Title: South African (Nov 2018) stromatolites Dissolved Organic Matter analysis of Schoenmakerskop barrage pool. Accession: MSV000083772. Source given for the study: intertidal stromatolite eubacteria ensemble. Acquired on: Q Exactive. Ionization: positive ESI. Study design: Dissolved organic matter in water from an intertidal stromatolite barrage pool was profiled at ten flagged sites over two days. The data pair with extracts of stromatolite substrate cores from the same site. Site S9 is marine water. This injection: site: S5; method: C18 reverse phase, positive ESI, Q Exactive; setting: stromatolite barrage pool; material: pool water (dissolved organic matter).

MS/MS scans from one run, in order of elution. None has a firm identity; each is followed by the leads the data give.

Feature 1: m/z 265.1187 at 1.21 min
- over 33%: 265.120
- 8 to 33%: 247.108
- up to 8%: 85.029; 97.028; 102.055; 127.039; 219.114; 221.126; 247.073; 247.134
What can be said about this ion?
Neutral losses: H2O to 247.108, CH2O2 to 219.114. Small ions: 127.039 C6H7O3+, 102.055 C4H8NO2+, 97.028 C5H5O2+, 85.029 C4H5O2+.

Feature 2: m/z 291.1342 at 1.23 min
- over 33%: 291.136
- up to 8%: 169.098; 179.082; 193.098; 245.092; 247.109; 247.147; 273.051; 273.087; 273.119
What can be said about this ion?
Neutral losses: C2H6O to 245.092.

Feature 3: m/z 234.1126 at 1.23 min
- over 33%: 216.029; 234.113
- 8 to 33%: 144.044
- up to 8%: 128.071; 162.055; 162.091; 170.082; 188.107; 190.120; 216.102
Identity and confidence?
Tentative composition C13H16NO3+.

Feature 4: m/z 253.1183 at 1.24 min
- over 33%: 253.119 [C12H17N2O4+ precursor]
- 8 to 33%: 120.081 [C8H10N+]; 235.108 [C12H15N2O3+ (H2O lost)]
- up to 8%: 136.075 [C8H10NO+]; 148.112 [C10H14N+]; 189.057; 207.077 [C10H11N2O3+ (C2H6O lost)]; 207.114; 209.128 [C11H17N2O2+ (CO2 lost)]; 235.073
Best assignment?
Likely formula C12H16N2O4 ([M+H]+, ion C12H17N2O4+). (p = 0.77)

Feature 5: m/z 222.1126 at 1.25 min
- over 33%: 222.111 [C12H16NO3+ precursor]
- up to 8%: 120.081 [C8H10N+]; 149.023 [C8H5O3+ (C4H11N lost)]; 158.081 [C7H12NO3+ (C5H4 lost)]; 176.070 [C10H10NO2+ (C2H6O lost)]; 176.106; 194.080; 194.117 [C11H16NO2+ (CO lost)]; 204.063; 204.100
Best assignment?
Likely formula C12H15NO3 ([M+H]+, ion C12H16NO3+). (p = 0.81)

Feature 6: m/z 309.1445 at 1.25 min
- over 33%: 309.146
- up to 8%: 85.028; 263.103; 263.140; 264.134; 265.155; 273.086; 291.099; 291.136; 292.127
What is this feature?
The ion is C15H21N2O5+. This scan alone may not settle the call.

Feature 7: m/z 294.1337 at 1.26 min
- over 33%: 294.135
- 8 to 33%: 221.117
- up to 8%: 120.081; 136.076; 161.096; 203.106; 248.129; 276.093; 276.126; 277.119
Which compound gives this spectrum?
Small ions: 161.096 C11H13O+, 136.076 C8H10NO+, 120.081 C8H10N+.

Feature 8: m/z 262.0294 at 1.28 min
- over 33%: 130.041 [C4H5FN3O+]
What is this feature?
[M+H]+ of C8H8FN3O4S; best candidate, uncertain: Emtricitabine carboxylic acid, Nc1nc(=O)n(C2CSC(C(=O)O)O2)cc1F. (p = 0.60).
Candidates for C8H8FN3O4S [M+H]+, with the chance of each: Emtricitabine carboxylic acid, Nc1nc(=O)n(C2CSC(C(=O)O)O2)cc1F (60%) | something else (40%)
